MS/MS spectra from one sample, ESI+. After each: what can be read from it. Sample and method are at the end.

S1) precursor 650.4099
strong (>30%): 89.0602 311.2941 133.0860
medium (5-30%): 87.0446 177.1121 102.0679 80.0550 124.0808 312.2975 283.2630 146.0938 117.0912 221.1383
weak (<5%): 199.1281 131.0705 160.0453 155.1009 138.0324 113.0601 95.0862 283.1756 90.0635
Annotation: Fragments with one fitting formula: 117.0912 C6H13O2+, 89.0602 C4H9O2+, 87.0446 C4H7O2+. Possible markers: 89.0602 (polyethylene glycol unit). Ranked ion formulas (unconfirmed): C32H60NO12+ 0.36. RT = 7.9 min

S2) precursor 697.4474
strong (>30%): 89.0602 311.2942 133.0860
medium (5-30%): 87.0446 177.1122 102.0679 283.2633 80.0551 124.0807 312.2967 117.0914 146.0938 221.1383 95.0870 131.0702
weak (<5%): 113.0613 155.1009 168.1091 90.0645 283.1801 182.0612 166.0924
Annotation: Fragments with one fitting formula: 117.0914 C6H13O2+, 89.0602 C4H9O2+, 87.0446 C4H7O2+. Possible markers: 89.0602 (polyethylene glycol unit). RT = 7.9 min

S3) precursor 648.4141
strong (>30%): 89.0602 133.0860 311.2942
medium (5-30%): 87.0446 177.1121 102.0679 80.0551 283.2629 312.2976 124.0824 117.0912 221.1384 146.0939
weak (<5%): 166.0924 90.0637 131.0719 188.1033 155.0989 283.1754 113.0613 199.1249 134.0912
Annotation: Fragments with one fitting formula: 117.0912 C6H13O2+, 89.0602 C4H9O2+, 87.0446 C4H7O2+. Possible markers: 89.0602 (polyethylene glycol unit). RT = 7.9 min

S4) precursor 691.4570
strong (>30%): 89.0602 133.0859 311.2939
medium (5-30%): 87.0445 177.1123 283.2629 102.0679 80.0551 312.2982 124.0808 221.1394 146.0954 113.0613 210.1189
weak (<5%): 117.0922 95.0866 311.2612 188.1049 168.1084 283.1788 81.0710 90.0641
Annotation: Fragments with one fitting formula: 89.0602 C4H9O2+, 87.0445 C4H7O2+. Possible markers: 89.0602 (polyethylene glycol unit). RT = 7.9 min

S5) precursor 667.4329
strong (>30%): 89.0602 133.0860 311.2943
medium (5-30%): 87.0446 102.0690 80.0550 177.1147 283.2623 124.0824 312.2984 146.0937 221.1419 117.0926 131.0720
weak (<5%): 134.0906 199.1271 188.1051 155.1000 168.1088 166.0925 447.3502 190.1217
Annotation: Fragments with one fitting formula: 89.0602 C4H9O2+, 87.0446 C4H7O2+. Possible markers: 89.0602 (polyethylene glycol unit). RT = 7.9 min

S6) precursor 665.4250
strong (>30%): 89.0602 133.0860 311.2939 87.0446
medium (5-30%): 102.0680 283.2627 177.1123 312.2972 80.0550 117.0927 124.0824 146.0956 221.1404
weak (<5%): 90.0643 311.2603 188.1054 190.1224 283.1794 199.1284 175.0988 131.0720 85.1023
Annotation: Fragments with one fitting formula: 89.0602 C4H9O2+, 87.0446 C4H7O2+. Possible markers: 89.0602 (polyethylene glycol unit). RT = 8.0 min

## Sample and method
Organism listed for the study: Homo sapiens
Instrument: Q Exactive
Preparation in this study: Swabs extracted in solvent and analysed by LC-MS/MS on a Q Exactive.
This injection: material: car surface swab; area: driver
Study: MS Group 3 through 3
MassIVE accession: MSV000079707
